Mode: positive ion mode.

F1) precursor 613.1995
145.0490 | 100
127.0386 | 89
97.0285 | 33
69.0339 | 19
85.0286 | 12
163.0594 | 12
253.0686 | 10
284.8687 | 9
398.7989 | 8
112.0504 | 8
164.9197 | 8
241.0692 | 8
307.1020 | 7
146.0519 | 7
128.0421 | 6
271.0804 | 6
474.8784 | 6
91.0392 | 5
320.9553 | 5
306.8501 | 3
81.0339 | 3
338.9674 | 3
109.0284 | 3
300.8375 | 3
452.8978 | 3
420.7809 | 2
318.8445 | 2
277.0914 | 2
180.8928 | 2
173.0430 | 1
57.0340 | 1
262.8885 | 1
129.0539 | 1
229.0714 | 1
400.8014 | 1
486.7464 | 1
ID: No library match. No confident formula. Fragments with one fitting formula: 112.0504 C4H6N3O+, 97.0285 C5H5O2+, 91.0392 C3H7O3+, 85.0286 C4H5O2+, 69.0339 C4H5O+. Elutes at 3.1 min.

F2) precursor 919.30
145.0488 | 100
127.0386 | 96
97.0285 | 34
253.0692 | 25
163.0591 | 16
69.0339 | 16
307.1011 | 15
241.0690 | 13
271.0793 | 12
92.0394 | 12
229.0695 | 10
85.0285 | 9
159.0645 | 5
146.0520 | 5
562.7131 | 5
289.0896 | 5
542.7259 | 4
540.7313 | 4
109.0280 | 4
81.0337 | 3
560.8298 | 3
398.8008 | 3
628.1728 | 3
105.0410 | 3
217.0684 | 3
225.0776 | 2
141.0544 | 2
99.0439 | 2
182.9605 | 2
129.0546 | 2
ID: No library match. No confident formula. Fragments with one fitting formula: 85.0285 C4H5O2+, 69.0339 C4H5O+. Elutes at 3.1 min.

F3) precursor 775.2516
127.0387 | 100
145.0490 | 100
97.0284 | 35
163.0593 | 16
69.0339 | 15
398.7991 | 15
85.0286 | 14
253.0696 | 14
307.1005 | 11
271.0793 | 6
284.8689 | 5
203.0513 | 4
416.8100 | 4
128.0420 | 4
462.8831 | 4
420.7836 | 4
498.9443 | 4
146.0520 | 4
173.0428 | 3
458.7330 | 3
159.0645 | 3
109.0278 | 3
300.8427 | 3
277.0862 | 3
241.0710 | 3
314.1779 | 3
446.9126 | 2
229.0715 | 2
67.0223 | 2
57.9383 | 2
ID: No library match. No confident formula. Fragments with one fitting formula: 85.0286 C4H5O2+, 69.0339 C4H5O+. Elutes at 3.1 min.

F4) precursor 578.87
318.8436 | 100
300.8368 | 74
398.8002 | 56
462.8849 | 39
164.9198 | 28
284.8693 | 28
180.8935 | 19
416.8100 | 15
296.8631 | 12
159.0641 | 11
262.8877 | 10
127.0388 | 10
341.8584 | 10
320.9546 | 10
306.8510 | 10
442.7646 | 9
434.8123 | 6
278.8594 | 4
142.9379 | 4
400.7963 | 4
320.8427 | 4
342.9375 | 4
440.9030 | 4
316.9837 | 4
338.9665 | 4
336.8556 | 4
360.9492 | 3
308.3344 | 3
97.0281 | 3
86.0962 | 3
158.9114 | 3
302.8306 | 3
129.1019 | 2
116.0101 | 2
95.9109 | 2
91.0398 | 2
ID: Likely inorganic or metal-containing ion. Confidence 0.80. Elutes at 3.1 min.

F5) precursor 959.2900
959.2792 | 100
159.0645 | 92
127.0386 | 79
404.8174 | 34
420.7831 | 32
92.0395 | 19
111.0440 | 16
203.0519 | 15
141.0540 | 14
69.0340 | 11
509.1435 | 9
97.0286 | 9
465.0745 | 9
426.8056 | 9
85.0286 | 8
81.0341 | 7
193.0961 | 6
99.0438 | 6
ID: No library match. No confident formula. Fragments with one fitting formula: 97.0286 C5H5O2+, 85.0286 C4H5O2+, 81.0341 C5H5O+, 69.0340 C4H5O+. Elutes at 3.1 min.

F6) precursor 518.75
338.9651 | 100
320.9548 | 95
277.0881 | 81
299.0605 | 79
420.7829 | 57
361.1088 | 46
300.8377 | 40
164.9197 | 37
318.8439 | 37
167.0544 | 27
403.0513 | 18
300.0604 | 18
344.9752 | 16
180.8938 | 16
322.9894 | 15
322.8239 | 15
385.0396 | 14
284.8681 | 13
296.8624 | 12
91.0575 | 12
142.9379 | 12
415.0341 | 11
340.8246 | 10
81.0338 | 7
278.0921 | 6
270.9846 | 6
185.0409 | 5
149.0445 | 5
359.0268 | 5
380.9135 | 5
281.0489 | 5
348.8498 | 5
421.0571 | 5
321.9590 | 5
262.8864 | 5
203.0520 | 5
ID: Likely inorganic or metal-containing ion. A better scan would help confirm this. Confidence 0.78. Elutes at 3.2 min.

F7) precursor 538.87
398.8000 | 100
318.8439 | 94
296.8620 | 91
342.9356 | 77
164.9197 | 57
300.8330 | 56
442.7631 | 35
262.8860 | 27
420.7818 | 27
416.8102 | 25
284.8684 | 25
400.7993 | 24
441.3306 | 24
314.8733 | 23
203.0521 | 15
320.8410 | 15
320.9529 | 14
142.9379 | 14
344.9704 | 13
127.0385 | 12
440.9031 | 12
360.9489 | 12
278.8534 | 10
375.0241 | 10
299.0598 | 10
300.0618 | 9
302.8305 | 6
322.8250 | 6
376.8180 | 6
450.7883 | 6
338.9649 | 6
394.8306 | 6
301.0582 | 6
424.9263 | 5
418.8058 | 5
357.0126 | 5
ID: Likely inorganic or metal-containing ion. Confidence 0.80. Elutes at 3.2 min.

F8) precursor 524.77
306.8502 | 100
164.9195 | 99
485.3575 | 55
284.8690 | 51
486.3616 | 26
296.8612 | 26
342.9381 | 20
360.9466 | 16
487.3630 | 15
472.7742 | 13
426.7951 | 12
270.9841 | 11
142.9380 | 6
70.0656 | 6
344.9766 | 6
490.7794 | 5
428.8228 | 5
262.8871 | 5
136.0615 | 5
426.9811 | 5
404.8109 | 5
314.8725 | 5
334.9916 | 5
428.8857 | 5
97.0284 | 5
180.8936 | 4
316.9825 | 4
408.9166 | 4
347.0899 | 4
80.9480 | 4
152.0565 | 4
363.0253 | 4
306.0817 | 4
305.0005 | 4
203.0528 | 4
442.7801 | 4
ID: Likely inorganic or metal-containing ion. Confidence 0.80. Elutes at 3.2 min.

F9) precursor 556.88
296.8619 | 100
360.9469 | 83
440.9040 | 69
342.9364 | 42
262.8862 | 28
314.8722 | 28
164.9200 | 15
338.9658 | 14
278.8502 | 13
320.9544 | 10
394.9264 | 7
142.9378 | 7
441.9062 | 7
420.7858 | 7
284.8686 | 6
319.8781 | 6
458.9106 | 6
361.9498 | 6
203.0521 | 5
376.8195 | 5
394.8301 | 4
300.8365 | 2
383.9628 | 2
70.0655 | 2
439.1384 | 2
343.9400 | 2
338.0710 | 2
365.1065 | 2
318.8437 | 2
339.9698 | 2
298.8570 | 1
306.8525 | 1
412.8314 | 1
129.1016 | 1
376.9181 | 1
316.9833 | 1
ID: Likely inorganic or metal-containing ion. Confidence 0.80. Elutes at 3.2 min.

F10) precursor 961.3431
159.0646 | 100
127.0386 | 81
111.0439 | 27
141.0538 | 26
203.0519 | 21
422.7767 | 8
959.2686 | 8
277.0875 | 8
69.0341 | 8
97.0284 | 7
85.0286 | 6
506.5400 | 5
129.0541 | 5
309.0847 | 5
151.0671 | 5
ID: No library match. No confident formula. Fragments with one fitting formula: 85.0286 C4H5O2+, 69.0341 C4H5O+. Elutes at 3.2 min.

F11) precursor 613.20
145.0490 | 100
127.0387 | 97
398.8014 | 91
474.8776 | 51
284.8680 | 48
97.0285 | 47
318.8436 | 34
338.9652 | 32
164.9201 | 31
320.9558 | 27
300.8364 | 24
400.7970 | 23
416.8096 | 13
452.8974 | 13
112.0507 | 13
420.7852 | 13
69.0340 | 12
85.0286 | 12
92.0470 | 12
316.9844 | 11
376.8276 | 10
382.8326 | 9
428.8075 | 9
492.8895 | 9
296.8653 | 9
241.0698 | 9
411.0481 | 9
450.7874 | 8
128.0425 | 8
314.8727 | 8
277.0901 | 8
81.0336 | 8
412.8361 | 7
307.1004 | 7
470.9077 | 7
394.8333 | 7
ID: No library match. No confident formula. Fragments with one fitting formula: 112.0507 C4H6N3O+, 97.0285 C5H5O2+, 85.0286 C4H5O2+, 81.0336 C5H5O+, 69.0340 C4H5O+. Elutes at 3.2 min.

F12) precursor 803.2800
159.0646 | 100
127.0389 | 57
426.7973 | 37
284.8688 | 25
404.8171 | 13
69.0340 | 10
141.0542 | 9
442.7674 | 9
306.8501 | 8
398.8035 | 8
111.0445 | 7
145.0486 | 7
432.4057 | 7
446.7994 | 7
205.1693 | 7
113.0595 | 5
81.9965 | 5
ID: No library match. No confident formula. Fragments with one fitting formula: 111.0445 C6H7O2+, 69.0340 C4H5O+. Elutes at 3.2 min.

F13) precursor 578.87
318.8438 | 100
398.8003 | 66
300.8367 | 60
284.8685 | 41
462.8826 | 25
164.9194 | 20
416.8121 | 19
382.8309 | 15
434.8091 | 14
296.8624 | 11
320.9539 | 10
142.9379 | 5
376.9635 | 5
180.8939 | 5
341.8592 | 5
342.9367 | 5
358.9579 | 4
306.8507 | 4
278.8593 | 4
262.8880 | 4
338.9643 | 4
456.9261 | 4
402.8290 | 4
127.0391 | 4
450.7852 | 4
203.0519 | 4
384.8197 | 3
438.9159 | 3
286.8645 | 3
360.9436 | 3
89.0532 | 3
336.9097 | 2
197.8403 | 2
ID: Likely inorganic or metal-containing ion. Confidence 0.80. Elutes at 3.2 min.

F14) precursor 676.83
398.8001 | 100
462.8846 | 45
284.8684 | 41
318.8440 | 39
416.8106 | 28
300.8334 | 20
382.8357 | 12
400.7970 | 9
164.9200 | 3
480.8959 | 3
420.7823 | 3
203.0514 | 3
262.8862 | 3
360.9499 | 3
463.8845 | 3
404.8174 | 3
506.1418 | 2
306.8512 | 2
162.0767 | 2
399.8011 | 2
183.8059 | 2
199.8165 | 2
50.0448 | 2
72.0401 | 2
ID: Likely inorganic or metal-containing ion. Confidence 0.80. Elutes at 3.3 min.

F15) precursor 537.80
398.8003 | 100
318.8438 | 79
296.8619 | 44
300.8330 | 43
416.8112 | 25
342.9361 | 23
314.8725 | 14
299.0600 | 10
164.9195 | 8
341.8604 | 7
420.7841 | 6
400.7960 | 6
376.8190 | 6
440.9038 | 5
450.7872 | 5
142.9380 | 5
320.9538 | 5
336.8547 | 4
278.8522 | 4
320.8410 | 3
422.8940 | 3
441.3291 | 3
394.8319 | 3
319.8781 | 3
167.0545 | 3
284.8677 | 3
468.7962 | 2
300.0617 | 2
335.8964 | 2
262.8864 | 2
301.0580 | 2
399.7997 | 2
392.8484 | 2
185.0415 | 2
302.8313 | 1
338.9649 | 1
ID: Likely inorganic or metal-containing ion. Confidence 0.80. Elutes at 3.3 min.

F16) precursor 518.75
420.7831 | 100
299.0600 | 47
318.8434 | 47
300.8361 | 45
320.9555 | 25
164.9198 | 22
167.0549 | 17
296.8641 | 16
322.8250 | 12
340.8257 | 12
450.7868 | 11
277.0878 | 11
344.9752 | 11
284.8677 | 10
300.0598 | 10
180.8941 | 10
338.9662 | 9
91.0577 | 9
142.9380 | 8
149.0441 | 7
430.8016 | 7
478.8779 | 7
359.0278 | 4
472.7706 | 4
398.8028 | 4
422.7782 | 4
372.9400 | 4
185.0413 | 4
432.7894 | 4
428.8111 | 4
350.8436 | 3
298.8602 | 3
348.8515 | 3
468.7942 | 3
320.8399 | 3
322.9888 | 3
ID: Likely inorganic or metal-containing ion. Confidence 0.80. Elutes at 3.3 min.

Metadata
Organism: Nostoc punctiforme
Acquired on: Q Exactive
Preparation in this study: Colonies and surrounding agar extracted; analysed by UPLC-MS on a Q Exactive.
Strain: ATCC 29133 (PCC 73102)
Extract: agar surrounding colonies
Genotype: wild type
Data set: Nostoc punctiforme ATCC 29133
Accession: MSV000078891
